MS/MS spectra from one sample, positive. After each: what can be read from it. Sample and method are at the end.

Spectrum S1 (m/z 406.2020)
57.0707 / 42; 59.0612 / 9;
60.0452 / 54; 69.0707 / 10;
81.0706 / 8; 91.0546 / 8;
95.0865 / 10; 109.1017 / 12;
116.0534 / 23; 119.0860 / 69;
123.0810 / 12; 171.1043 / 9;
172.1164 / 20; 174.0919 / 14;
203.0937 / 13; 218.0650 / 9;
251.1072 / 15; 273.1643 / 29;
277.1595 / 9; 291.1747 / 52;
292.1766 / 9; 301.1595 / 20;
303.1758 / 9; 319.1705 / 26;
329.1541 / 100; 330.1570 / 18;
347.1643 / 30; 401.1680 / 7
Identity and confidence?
Tentative formulas, best first: C25H28NO4+, score 0.75. Assuming C25H28NO4+: assigned ions: 329.1541 C23H21O2+, 319.1705 C22H23O2+, 303.1758 C22H23O+, 301.1595 C22H21O+, 291.1747 C21H23O+, 277.1595 C20H21O+, 273.1643 C21H21+, 251.1072 C17H15O2+, 123.0810 C8H11O+, 119.0860 C9H11+, 109.1017 C8H13+, 95.0865 C7H11+, 91.0546 C7H7+, 81.0706 C6H9+, 69.0707 C5H9+, 60.0452 C2H6NO+, 57.0707 C4H9+. It comes off at 1765 s.

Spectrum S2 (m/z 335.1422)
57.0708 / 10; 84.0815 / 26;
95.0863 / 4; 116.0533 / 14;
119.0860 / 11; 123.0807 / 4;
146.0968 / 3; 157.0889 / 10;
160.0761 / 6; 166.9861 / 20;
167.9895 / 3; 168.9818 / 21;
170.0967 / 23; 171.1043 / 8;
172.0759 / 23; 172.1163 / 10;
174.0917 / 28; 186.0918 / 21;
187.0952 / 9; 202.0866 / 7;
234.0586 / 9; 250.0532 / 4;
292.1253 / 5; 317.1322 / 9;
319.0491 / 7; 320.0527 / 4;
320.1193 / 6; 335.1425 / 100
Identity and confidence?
Tentatively 1-[5-(dimethylamino)naphthalen-1-yl]sulfonylpiperidin-3-ol, CN(C)c1cccc2c(S(=O)(=O)N3CCCC(O)C3)cccc12 or a related isomer (C17H22N2O3S, [M+H]+). It comes off at 1765 s.
Chance of each structure for C17H22N2O3S [M+H]+: 1-[5-(dimethylamino)naphthalen-1-yl]sulfonylpiperidin-3-ol, CN(C)c1cccc2c(S(=O)(=O)N3CCCC(O)C3)cccc12, p=41%; 1-[5-(dimethylamino)naphthalen-1-yl]sulfonylpiperidin-4-ol, CN(C)c1cccc2c(S(=O)(=O)N3CCC(O)CC3)cccc12, p=17%; CN(C)c1cccc2c(S(=O)(=O)N3CCCC3CO)cccc12, p=4%; something else, p=38%
Peaks: m/z 335.1425 C17H23N2O3S+ (precursor); m/z 320.1193 C16H20N2O3S+•; m/z 317.1322 C17H21N2O2S+ loss of H2O; m/z 292.1253 C15H20N2O2S+•; m/z 234.0586 C12H12NO2S+ loss of C5H11NO; m/z 202.0866 C12H12NO2+ loss of C5H11NOS; m/z 186.0918 C12H12NO+ loss of C5H11NO2S; m/z 172.1163 C9H18NS+ loss of C8H5NO3; m/z 172.0759 C11H10NO+ loss of C6H13NO2S; m/z 160.0761 C10H10NO+ loss of C7H13NO2S; m/z 157.0889 C11H11N+•; m/z 146.0968 C10H12N+ loss of C7H11NO3S; m/z 123.0807 C8H11O+; m/z 119.0860 C9H11+; m/z 116.0533 C5H10NS+; m/z 95.0863 C7H11+; m/z 84.0815 C5H10N+; m/z 57.0708 C4H9+

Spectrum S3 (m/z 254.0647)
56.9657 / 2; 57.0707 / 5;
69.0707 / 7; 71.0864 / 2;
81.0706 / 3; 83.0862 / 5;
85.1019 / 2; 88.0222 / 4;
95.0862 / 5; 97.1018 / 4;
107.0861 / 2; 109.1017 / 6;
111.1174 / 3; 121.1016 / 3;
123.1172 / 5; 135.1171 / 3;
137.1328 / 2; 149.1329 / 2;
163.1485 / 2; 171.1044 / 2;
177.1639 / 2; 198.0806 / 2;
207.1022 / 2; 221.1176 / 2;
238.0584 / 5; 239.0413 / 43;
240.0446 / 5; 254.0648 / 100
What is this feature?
[M+H]+ of C12H12FNO2S; best candidate, uncertain: 5-(dimethylamino)naphthalene-1-sulfonyl fluoride, CN(C)c1cccc2c(S(=O)(=O)F)cccc12. This scan alone may not settle the call. It comes off at 1766 s.
Chance of each structure for C12H12FNO2S [M+H]+: 5-(dimethylamino)naphthalene-1-sulfonyl fluoride, CN(C)c1cccc2c(S(=O)(=O)F)cccc12, p=63%; something else, p=37%
Peaks: m/z 254.0648 C12H13FNO2S+ (precursor); m/z 239.0413 C11H10FNO2S+•; m/z 121.1016 C9H13+ loss of C3FNO2S; m/z 107.0861 C8H11+ loss of C4H2FNO2S; m/z 95.0862 C7H11+ loss of C5H2FNO2S; m/z 88.0222 C3H6NS+ loss of C9H7FO2; m/z 83.0862 C6H11+ loss of C6H2FNO2S; m/z 81.0706 C6H9+ loss of C6H4FNO2S; m/z 69.0707 C5H9+ loss of C7H4FNO2S; m/z 57.0707 C4H9+ loss of C8H4FNO2S

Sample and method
Source given for the study: environmental samples
Study design: MetFish uses in situ chemical derivatization and extraction to profile exo-metabolites in hypersaline samples. Fluids from a hydraulically fractured well were sampled at several time points and derivatized for carbonyl, carboxylic acid or hydroxyl groups.
Material: fracking fluid
Method: amino acid targeted analysis
Project: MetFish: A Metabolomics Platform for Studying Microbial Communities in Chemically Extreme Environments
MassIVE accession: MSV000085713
